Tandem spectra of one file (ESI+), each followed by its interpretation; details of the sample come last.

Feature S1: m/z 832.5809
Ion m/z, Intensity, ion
86.097, 8, C5H12N+
146.982, 43, C2H5NaO4P+
184.074, 100, 
627.537, 9, 
646.487, 7, 
649.517, 38, 
650.521, 21, 
651.527, 10, 
770.480, 7, 
773.508, 34, C43H75NaO8P+ (loss of C3H9N)
774.512, 19, C42H74NNaO8P+ (loss of C4H10)
775.513, 7, 
829.554, 8, 
832.583, 60, precursor
Ion formula probably C46H84NNaO8P+. Likely class: Glycerophospholipids. (p = 0.61). Elutes at 8.4 min.

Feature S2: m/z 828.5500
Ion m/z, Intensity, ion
86.097, 12, C5H12N+
146.982, 64, C2H5NaO4P+
184.074, 100, 
627.536, 13, 
645.485, 29, 
646.491, 20, 
649.516, 44, 
650.516, 15, 
769.478, 27, C43H71NaO8P+ (loss of C3H9N)
770.478, 8, C42H70NNaO8P+ (loss of C4H10)
771.491, 7, C43H73NaO8P+ (loss of C3H7N)
773.509, 39, 
774.515, 12, 
828.551, 34, precursor
Ion formula probably C46H80NNaO8P+. (p = 0.53). Elutes at 8.6 min.

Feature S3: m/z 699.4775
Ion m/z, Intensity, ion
184.075, 78, 
185.076, 4, 
311.296, 5, C20H39O2+
337.272, 13, C16H37N2O5+
338.275, 4, 
339.289, 9, C21H39O3+
447.293, 4, 
664.441, 4, C37H63NO7P+ (loss of H2O + NH3)
664.938, 4, 
665.445, 4, 
674.421, 4, 
699.477, 100, precursor
Ion formula probably C37H68N2O8P+. Elutes at 8.9 min.

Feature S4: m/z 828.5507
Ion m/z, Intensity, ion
86.096, 14, C5H12N+
146.983, 90, C2H5NaO4P+
164.993, 11, C2H7NaO5P+
184.073, 56, 
627.536, 21, 
645.483, 29, 
646.491, 16, 
649.515, 100, 
650.520, 30, 
757.553, 12, 
769.477, 25, C43H71NaO8P+ (loss of C3H9N)
773.510, 77, 
774.514, 27, 
828.553, 34, precursor
Ion formula probably C46H80NNaO8P+. (p = 0.53). Elutes at 9.0 min.

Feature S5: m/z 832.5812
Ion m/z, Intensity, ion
86.097, 12, C5H12N+
146.983, 56, C2H5NaO4P+
184.074, 96, 
341.305, 8, C21H41O3+
627.534, 15, 
647.503, 7, 
649.518, 78, 
650.519, 37, 
651.530, 15, 
773.510, 71, C43H75NaO8P+ (loss of C3H9N)
774.514, 33, 
775.518, 12, 
829.556, 8, 
832.582, 100, precursor
Ion formula probably C46H84NNaO8P+. Likely class: Glycerophospholipids. (p = 0.61). Elutes at 9.0 min.

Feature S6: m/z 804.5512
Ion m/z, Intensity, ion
86.097, 10, C5H12N+
146.982, 68, C2H5NaO4P+
184.074, 79, 
313.274, 8, C19H37O3+
599.503, 20, 
600.506, 9, 
621.485, 89, 
622.490, 38, 
623.493, 8, 
745.477, 70, C41H71NaO8P+ (loss of C3H9N)
746.480, 34, 
747.484, 9, 
749.509, 7, 
804.550, 100, precursor
Tentatively the lipid PC 36:4 (C44H80NO8P, [M+Na]+). (p = 0.60). Elutes at 9.1 min.

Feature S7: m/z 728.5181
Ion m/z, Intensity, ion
86.096, 5, C5H12N+
146.982, 27, C2H5NaO4P+
184.074, 100, 
337.275, 6, 
523.473, 7, 
545.454, 10, 
546.462, 5, 
669.446, 10, C35H67NaO8P+ (loss of C3H9N)
728.510, 21, 
Ion formula probably C38H76NNaO8P+. Likely class: Glycerophospholipids. This scan alone may not settle the call. (p = 0.81). Elutes at 9.1 min.

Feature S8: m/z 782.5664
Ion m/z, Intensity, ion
86.097, 8, C5H12N+
146.983, 68, 
184.074, 100, C5H15NO4P+
575.503, 8, 
577.518, 15, 
597.486, 18, 
599.501, 25, 
600.504, 9, 
721.478, 18, 
722.481, 8, 
723.493, 26, C41H72O8P+ (loss of C3H9N)
724.497, 12, 
780.551, 29, 
782.567, 50, precursor
Ion formula probably C44H81NO8P+. (p = 0.70). Elutes at 9.5 min.

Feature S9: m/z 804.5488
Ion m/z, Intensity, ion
146.982, 78, 
184.074, 100, C5H15NO4P+
603.531, 21, 
621.485, 30, 
622.491, 14, 
623.501, 11, 
625.516, 34, 
626.518, 11, 
745.478, 27, C43H70O8P+ (loss of C3H9N)
746.482, 14, C42H69NO8P+ (loss of C4H10)
747.494, 10, C43H72O8P+ (loss of C3H7N)
749.508, 40, C43H74O8P+ (loss of C3H5N)
750.512, 11, 
804.551, 33, precursor
Tentatively the lipid PC 38:7 (C46H78NO8P, [M+H]+). This scan alone may not settle the call. (p = 0.64). Elutes at 9.5 min.

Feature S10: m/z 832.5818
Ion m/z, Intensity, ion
146.983, 100, 
184.074, 93, C5H15NO4P+
647.503, 72, 
649.516, 62, 
650.516, 25, 
651.531, 42, 
771.492, 49, 
773.506, 54, 
774.514, 27, C44H73NO8P+ (loss of C4H10)
774.575, 22, 
775.527, 33, C45H76O8P+ (loss of C3H7N)
776.527, 23, C44H75NO8P+ (loss of C4H8)
830.567, 67, 
832.583, 84, precursor
Ion formula probably C48H83NO8P+. This scan alone may not settle the call. (p = 0.80). Elutes at 9.6 min.

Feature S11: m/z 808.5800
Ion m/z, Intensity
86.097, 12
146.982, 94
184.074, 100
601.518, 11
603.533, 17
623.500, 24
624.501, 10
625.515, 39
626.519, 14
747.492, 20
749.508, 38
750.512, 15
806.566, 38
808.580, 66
Tentatively the lipid PC 38:6 (C46H80NO8P, [M+H]+). What was isolated is the M+2 isotope of that ion. (p = 0.56). Elutes at 9.7 min.

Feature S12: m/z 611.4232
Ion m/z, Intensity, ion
184.073, 3, C5H15NO4P+
200.948, 3, 
255.234, 8, C16H31O2+
283.267, 6, C18H35O2+
311.296, 3, C20H39O2+
326.299, 3, 
611.423, 100, precursor
Tentatively the lipid SM 28:5;O2 (C33H59N2O6P, [M+H]+). This scan alone may not settle the call. (p = 0.67). Elutes at 9.7 min.

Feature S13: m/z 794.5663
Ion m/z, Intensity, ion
120.966, 11, 
146.982, 49, 
164.009, 15, 
184.075, 100, 
597.483, 12, 
625.522, 14, 
653.552, 12, 
723.490, 17, 
747.488, 13, 
749.503, 20, 
780.559, 18, C44H79NO8P+ (loss of CH2)
782.562, 29, 
783.564, 17, 
791.540, 14, 
Ion formula probably C45H81NO8P+. This scan alone may not settle the call. (p = 0.76). Elutes at 9.7 min.

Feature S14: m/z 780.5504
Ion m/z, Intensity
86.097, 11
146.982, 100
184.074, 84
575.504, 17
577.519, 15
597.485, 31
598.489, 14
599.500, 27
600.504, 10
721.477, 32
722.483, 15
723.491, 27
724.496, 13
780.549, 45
Ion formula probably C44H77NO8P+. What was isolated is the M+2 isotope of that ion. (p = 0.73). Elutes at 9.9 min.

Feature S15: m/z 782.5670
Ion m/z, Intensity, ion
86.097, 6, C5H12N+
146.983, 46, 
184.074, 100, C5H15NO4P+
575.504, 8, C37H67O4+
577.519, 8, C37H69O4+
597.485, 21, 
598.488, 8, 
599.502, 13, 
721.476, 16, 
722.480, 7, 
723.490, 14, 
724.496, 6, 
780.551, 30, 
782.565, 23, precursor
Ion formula probably C44H81NO8P+. Likely class: Glycerophospholipids. (p = 0.70). Elutes at 9.9 min.

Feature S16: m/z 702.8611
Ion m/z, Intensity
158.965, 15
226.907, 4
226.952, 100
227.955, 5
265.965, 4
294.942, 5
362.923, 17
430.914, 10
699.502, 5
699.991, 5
Reads as salt cluster ion (C7H14O21P2Na9+). This scan alone may not settle the call. (p = 0.80). Elutes at 10.4 min.

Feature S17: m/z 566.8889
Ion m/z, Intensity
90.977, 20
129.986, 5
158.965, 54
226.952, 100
Likely inorganic or metal-containing ion. (p = 0.80). Elutes at 10.6 min.

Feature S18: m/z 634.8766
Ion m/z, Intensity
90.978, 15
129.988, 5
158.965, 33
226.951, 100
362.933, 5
Likely inorganic or metal-containing ion. (p = 0.80). Elutes at 10.7 min.

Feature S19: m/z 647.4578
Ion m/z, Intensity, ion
147.118, 6, C11H15+
158.964, 5, 
216.924, 3, 
226.954, 5, 
242.926, 3, 
243.946, 3, 
265.963, 3, 
291.112, 3, 
347.178, 13, 
348.174, 4, 
403.241, 3, C24H36O3P+
441.290, 14, 
442.295, 3, 
647.458, 100, precursor
Ion C42H64O3P+, likely [M+H]+ of C42H63O3P; structure open. Likely class: Benzene and substituted derivatives. This scan alone may not settle the call. (p = 0.91). Elutes at 10.8 min.
Possible structures for C42H63O3P [M+H]+ (probability): 30% Irgafos 168, CC(C)(C)c1ccc(OP(Oc2ccc(C(C)(C)C)cc2C(C)(C)C)Oc2ccc(C(C)(C)C)cc2C(C)(C)C)c(C(C)(C)C)c1 | 5% tris(3,5-ditert-butylphenyl) phosphite, CC(C)(C)c1cc(OP(Oc2cc(C(C)(C)C)cc(C(C)(C)C)c2)Oc2cc(C(C)(C)C)cc(C(C)(C)C)c2)cc(C(C)(C)C)c1 | 65% none of these

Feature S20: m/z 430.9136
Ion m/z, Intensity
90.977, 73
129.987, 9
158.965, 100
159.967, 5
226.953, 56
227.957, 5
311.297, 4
Likely inorganic or metal-containing ion. (p = 0.80). Elutes at 10.8 min.

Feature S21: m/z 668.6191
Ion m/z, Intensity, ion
90.976, 6, 
158.965, 22, 
226.952, 40, 
265.963, 8, 
283.263, 100, C18H35O2+
284.267, 15, 
311.296, 94, C20H39O2+
312.299, 19, 
668.621, 37, precursor
Ion formula probably C41H82NO5+. Elutes at 11.0 min.

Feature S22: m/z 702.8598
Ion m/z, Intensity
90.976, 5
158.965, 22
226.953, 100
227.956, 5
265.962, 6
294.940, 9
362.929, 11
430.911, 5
Reads as salt cluster ion (C7H14O21P2Na9+). (p = 0.82). Elutes at 11.1 min.

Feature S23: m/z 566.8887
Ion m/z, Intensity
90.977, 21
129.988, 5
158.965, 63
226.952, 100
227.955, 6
Likely inorganic or metal-containing ion. (p = 0.80). Elutes at 11.2 min.

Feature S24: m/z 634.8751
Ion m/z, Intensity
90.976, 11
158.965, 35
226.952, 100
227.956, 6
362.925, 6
Likely inorganic or metal-containing ion. (p = 0.80). Elutes at 11.2 min.

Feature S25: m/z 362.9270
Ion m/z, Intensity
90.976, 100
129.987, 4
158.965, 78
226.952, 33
Likely inorganic or metal-containing ion. (p = 0.80). Elutes at 11.3 min.

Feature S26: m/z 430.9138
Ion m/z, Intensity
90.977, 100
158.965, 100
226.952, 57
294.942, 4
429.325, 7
Likely inorganic or metal-containing ion. (p = 0.80). Elutes at 11.3 min.

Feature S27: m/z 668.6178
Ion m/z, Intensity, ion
90.977, 11, 
129.988, 9, 
158.964, 22, 
226.952, 64, 
265.964, 10, 
283.264, 100, C18H35O2+
284.268, 16, 
311.295, 90, C20H39O2+
312.300, 19, 
313.304, 4, 
668.618, 43, precursor
Ion formula probably C41H82NO5+. Elutes at 11.6 min.

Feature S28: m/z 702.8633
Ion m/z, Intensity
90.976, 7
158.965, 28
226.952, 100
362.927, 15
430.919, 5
Reads as salt cluster ion (C7H14O21P2Na9+). (p = 0.82). Elutes at 11.6 min.

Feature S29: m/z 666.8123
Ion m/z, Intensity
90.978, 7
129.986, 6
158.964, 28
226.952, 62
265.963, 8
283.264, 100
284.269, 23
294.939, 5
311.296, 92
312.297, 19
Likely inorganic or metal-containing ion. (p = 0.80). Elutes at 11.7 min.

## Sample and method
Organism: Mus musculus
Mass spectrometer: impact
Preparation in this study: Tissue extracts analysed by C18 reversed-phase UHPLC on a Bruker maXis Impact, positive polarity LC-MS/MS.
Treatment: Trichomonas colonization
Method: C18 RP-UHPLC positive maXis Impact
Material: cervix
Keywords: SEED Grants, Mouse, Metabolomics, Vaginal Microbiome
